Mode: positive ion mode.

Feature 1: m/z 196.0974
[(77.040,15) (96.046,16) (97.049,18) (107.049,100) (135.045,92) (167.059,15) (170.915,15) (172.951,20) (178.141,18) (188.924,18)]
Likely formula C10H13NO3 ([M+H]+, ion C10H14NO3+). Much of the strong signal is not assigned to this ion. Observed at 1.5 min.

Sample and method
Source given for the study: multiple bacteria species
Acquired on: maXis
Preparation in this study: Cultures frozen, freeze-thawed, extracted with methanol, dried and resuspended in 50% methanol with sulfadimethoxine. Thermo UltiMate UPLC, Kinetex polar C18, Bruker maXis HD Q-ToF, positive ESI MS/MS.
Extract: methanol
Strain: Coprobacillus sp. D6 (29_1)
Material: bacterial culture
Method: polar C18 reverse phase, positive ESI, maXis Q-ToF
Medium: fecal culture medium with bile salts
Time: 72 h anaerobic incubation
Data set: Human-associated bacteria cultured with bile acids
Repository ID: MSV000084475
